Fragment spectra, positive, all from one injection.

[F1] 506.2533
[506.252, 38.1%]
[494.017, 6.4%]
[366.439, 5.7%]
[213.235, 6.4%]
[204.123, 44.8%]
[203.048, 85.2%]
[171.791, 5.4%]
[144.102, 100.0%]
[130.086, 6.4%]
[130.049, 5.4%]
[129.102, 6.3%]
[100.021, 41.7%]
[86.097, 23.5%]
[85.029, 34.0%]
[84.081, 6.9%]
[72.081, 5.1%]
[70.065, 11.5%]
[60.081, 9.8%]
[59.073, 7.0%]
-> Fragments with one fitting formula: 144.102 C7H14NO2+, 130.086 C6H12NO2+, 129.102 C6H13N2O+, 86.097 C5H12N+, 85.029 C4H5O2+, 84.081 C5H10N+, 72.081 C4H10N+, 70.065 C4H8N+, 60.081 C3H10N+. Often a marker: 86.097 (leucine or isoleucine immonium), 85.029 (the acylcarnitine marker); isomers are possible. No formula scored well. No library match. RT = 2.8 min

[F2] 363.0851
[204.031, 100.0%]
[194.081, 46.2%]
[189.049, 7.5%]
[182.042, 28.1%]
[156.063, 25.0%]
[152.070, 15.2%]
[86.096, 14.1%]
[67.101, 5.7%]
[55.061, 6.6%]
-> Fragments with one fitting formula: 152.070 C8H10NO2+, 86.096 C5H12N+. No formula scored well. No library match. RT = 2.9 min

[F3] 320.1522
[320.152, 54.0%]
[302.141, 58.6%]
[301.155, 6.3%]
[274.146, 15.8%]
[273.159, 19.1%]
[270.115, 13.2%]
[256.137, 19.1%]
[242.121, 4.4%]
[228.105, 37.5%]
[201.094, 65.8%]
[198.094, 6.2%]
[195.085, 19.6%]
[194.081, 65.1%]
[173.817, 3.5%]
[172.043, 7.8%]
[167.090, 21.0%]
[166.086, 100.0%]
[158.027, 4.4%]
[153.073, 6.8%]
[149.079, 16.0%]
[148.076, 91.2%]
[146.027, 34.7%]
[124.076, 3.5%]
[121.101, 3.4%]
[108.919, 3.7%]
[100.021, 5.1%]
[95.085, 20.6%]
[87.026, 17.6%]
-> Ion formula probably C14H26NO5S+. Confidence 0.50. RT = 3.6 min.
Peak formulas, by exact mass: 87.026 C4H7S+; 95.085 C7H11+; 100.021 C4H6NS+; 146.027 C5H8NO2S+; 148.076 C9H10NO+; 153.073 C9H13S+; 158.027 C6H8NO2S+; 166.086 C9H12NO2+; 172.043 C7H10NO2S+; 198.094 C10H16NOS+; 201.094 C10H17O2S+; 228.105 C11H18NO2S+ (loss of C3H8O3); 242.121 C12H20NO2S+ (loss of C2H6O3); 256.137 C13H22NO2S+ (loss of CH2O2 + H2O); 270.115 C13H20NO3S+ (loss of CH6O2); 274.146 C13H24NO3S+ (loss of CH2O2); 302.141 C14H24NO4S+ (loss of H2O); 320.152 C14H26NO5S+ precursor

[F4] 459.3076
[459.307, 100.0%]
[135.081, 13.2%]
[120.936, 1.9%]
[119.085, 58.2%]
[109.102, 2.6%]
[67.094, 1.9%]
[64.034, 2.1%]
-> Fragments with one fitting formula: 135.081 C9H11O+, 119.085 C9H11+. Ranked ion formulas (unconfirmed): C26H44NaO5+ 0.17. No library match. RT = 5.6 min

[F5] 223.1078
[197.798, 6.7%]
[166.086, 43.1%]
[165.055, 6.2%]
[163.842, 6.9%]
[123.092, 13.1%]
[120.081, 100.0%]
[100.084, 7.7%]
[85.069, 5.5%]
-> Tentatively Glycyl-phenylalanine, NCC(=O)NC(Cc1ccccc1)C(=O)O or a related isomer (C11H14N2O3, [M+H]+). Confidence 0.55. RT = 0.8 min.
Ranked candidates for C11H14N2O3 [M+H]+: Glycyl-phenylalanine, NCC(=O)NC(Cc1ccccc1)C(=O)O 0.55; 2-(methylcarbamoylamino)-3-phenylpropanoic acid, CNC(=O)NC(Cc1ccccc1)C(=O)O 0.03; not listed 0.42
Peak formulas, by exact mass: 120.081 C8H10N+; 123.092 C7H11N2+; 165.055 C9H9O3+ (loss of C2H6N2); 166.086 C9H12NO2+ (loss of C2H3NO)

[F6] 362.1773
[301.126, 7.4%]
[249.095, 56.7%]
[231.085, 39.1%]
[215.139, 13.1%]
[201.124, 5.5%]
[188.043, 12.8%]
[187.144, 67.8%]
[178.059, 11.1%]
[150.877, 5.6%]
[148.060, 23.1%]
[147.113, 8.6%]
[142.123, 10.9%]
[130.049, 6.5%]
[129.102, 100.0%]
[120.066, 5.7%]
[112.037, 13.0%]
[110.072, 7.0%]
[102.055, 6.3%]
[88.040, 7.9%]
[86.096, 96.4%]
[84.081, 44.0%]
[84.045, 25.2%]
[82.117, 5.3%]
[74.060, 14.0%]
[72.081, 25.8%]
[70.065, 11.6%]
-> Fragments with one fitting formula: 148.060 C5H10NO4+, 147.113 C6H15N2O2+, 142.123 C8H16NO+, 130.049 C5H8NO3+, 129.102 C6H13N2O+, 120.066 C4H10NO3+, 102.055 C4H8NO2+, 88.040 C3H6NO2+, 86.096 C5H12N+, 84.081 C5H10N+, 84.045 C4H6NO+, 74.060 C3H8NO+, 72.081 C4H10N+, 70.065 C4H8N+. Often a marker: 86.096 (leucine or isoleucine immonium), 84.081 (lysine or pipecolate immonium), 84.045 (glutamate or glutamine fragment); isomers are possible. No formula scored well. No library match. RT = 0.5 min

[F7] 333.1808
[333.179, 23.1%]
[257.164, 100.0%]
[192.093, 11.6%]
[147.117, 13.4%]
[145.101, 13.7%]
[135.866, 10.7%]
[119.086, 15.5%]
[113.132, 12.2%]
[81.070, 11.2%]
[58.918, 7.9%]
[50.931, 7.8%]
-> Ion C18H25N2O4+, likely [M+H]+ of C18H24N2O4; structure open. This scan alone may not settle the call. Confidence 0.88. RT = 3.9 min.
Peak formulas, by exact mass: 81.070 C6H9+; 113.132 C8H17+; 119.086 C9H11+; 145.101 C11H13+; 147.117 C11H15+; 192.093 C15H12+•; 257.164 C16H21N2O+ (loss of C2H4O3); 333.179 C18H25N2O4+ precursor

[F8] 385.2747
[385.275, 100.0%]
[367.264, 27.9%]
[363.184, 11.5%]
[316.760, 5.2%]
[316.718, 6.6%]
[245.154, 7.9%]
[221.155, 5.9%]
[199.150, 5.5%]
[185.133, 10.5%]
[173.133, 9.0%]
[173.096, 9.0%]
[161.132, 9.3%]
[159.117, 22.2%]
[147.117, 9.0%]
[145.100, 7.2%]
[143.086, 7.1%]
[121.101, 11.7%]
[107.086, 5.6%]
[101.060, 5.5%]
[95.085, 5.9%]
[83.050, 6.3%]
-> Composition C25H37O3+; not identified further. This scan alone may not settle the call. Confidence 0.93. RT = 4.7 min.
Ranked candidates for C25H38O4 [M+H-H2O]+: 5beta-Cholanic acid 3,7-dione methyl ester, COC(=O)CCC(C)C1CCC2C3C(=O)CC4CC(=O)CCC4(C)C3CCC12C 0.12; COC(=O)CCC(C)C1CCC2C3CCC4CC(=O)CCC4(C)C3CC(=O)C12C 0.06; Methyl 3,6-dioxo-5beta-cholan-24-oate, COC(=O)CCC(C)C1CCC2C3CC(=O)C4CC(=O)CCC4(C)C3CCC12C 0.05; not listed 0.77
Peak formulas, by exact mass: 83.050 C5H7O+; 95.085 C7H11+; 101.060 C5H9O2+; 107.086 C8H11+; 121.101 C9H13+; 143.086 C11H11+; 147.117 C11H15+; 159.117 C12H15+; 161.132 C12H17+; 173.096 C12H13O+; 173.133 C13H17+; 185.133 C14H17+; 245.154 C16H21O2+; 367.264 C25H35O2+ (loss of H2O); 385.275 C25H37O3+ precursor

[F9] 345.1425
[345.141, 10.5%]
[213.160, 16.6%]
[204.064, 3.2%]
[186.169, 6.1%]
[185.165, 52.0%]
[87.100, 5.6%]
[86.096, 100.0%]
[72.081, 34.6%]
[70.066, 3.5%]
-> Fragments with one fitting formula: 86.096 C5H12N+, 72.081 C4H10N+. Often a marker: 86.096 (leucine or isoleucine immonium); isomers are possible. No formula scored well. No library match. RT = 2.9 min

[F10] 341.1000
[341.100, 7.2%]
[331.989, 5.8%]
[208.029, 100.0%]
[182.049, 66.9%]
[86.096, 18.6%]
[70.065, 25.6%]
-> Fragments with one fitting formula: 86.096 C5H12N+, 70.065 C4H8N+. Often a marker: 86.096 (leucine or isoleucine immonium), 70.065 (proline immonium); isomers are possible. No formula scored well. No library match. RT = 2.9 min

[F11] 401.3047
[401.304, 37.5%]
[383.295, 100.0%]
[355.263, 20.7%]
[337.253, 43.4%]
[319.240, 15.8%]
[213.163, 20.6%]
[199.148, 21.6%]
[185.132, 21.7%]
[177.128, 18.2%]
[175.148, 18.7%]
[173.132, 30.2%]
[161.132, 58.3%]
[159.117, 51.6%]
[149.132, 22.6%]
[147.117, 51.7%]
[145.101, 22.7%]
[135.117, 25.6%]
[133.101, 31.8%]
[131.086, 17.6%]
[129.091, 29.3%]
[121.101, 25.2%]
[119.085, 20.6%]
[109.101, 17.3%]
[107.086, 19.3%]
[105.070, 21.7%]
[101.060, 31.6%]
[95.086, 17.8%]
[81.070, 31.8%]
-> Tentatively CCOC(=O)CCC(C)C1CCC2C3C(O)C(O)C4CC(O)CCC4(C)C3CCC12C (C26H44O5, [M+H-2H2O]+). Class: Steroids and steroid derivatives. Confidence 0.56. RT = 5.6 min.
Ranked candidates: CCOC(=O)CCC(C)C1CCC2C3C(O)C(O)C4CC(O)CCC4(C)C3CCC12C as [M+H-2H2O]+ 0.56; CCOC(=O)CCC(C)C1CCC2C3C=CC4=CC(O)CCC4(C)C3CCC12C as [M+H]+ 0.04; not listed 0.40
Peak formulas, by exact mass: 81.070 C6H9+; 95.086 C7H11+; 101.060 C5H9O2+; 105.070 C8H9+; 107.086 C8H11+; 109.101 C8H13+; 119.085 C9H11+; 121.101 C9H13+; 129.091 C7H13O2+; 131.086 C10H11+; 133.101 C10H13+; 135.117 C10H15+; 145.101 C11H13+; 147.117 C11H15+; 149.132 C11H17+; 159.117 C12H15+; 161.132 C12H17+; 173.132 C13H17+; 175.148 C13H19+; 177.128 C12H17O+; 185.132 C14H17+; 199.148 C15H19+; 213.163 C16H21+; 337.253 C24H33O+ (loss of C2H8O2); 355.263 C24H35O2+ (loss of C2H6O); 383.295 C26H39O2+ (loss of H2O); 401.304 C26H41O3+ precursor

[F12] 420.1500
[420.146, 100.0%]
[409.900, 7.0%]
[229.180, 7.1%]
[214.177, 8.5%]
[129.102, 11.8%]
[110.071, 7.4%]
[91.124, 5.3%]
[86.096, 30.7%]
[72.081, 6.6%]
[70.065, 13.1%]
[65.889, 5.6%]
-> Fragments with one fitting formula: 129.102 C6H13N2O+, 110.071 C5H8N3+, 86.096 C5H12N+, 72.081 C4H10N+, 70.065 C4H8N+. Often a marker: 110.071 (histidine immonium), 86.096 (leucine or isoleucine immonium), 70.065 (proline immonium); isomers are possible. No formula scored well. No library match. RT = 0.5 min

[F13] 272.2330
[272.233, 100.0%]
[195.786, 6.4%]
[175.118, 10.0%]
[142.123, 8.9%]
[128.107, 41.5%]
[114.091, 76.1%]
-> Ion formula probably C14H30N3O2+. Confidence 0.90. RT = 0.9 min.
Peak formulas, by exact mass: 114.091 C6H12NO+; 128.107 C7H14NO+; 142.123 C8H16NO+; 272.233 C14H30N3O2+ precursor

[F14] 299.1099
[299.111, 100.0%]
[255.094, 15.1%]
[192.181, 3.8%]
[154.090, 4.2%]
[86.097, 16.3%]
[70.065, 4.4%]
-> Fragments with one fitting formula: 86.097 C5H12N+, 70.065 C4H8N+. Often a marker: 86.097 (leucine or isoleucine immonium), 70.065 (proline immonium); isomers are possible. No formula scored well. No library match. RT = 2.8 min

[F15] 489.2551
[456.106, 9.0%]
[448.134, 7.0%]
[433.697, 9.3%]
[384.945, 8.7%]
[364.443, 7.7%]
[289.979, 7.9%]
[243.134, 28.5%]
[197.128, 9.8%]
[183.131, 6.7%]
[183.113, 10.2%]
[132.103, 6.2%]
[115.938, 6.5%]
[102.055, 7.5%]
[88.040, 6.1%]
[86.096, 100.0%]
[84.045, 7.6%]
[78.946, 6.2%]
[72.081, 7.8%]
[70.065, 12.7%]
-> Ion C21H37N4O9+, likely [M+H]+ of C21H36N4O9; structure open. Confidence 0.73. RT = 2.5 min.
Peak formulas, by exact mass: 70.065 C4H8N+; 72.081 C4H10N+; 84.045 C4H6NO+; 86.096 C5H12N+; 88.040 C3H6NO2+; 102.055 C4H8NO2+; 132.103 C6H14NO2+; 183.113 C9H15N2O2+; 197.128 C10H17N2O2+; 243.134 C11H19N2O4+

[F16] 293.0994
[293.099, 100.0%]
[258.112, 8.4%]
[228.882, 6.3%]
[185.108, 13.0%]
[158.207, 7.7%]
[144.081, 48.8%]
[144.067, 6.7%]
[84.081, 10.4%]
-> Fragments with one fitting formula: 144.081 C10H10N+, 84.081 C5H10N+. Often a marker: 84.081 (lysine or pipecolate immonium); isomers are possible. No formula scored well. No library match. RT = 1.9 min

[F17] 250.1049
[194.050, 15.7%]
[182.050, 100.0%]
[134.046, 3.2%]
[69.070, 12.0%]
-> Ion formula probably C11H17NNaO4+. This ion alone may not settle the call. Some main peaks are unassigned, so the spectrum may be mixed. RT = 4.2 min

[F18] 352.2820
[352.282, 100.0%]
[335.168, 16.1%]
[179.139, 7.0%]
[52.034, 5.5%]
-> Composition C19H39NNaO3+; not identified further. This ion alone may not settle the call. RT = 6.6 min

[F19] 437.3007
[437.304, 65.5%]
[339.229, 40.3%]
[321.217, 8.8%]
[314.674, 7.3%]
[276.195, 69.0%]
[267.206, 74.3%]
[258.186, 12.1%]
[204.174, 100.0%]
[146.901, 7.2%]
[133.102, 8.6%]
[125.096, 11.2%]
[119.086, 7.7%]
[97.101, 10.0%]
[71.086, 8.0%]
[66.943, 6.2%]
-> Ranked ion formulas (unconfirmed): C24H41N2O5+ 0.87. If right, neutral C24H40N2O5, [M+H]+. Under C24H41N2O5+: fragment formulas: 339.229 C18H31N2O4+, 321.217 C18H29N2O3+, 276.195 C17H26NO2+, 267.206 C15H27N2O2+, 258.186 C17H24NO+, 204.174 C14H22N+, 133.102 C10H13+, 125.096 C8H13O+, 119.086 C9H11+, 97.101 C7H13+, 71.086 C5H11+. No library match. RT = 5.0 min

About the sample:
Organism or sample type: Rattus norvegicus
Instrument: Q Exactive
Extract: 50% MeOH
Method: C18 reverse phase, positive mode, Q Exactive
Material: cecum
Setting: site NY
Project: CMI - SEED - Cecum Metabolomics
MassIVE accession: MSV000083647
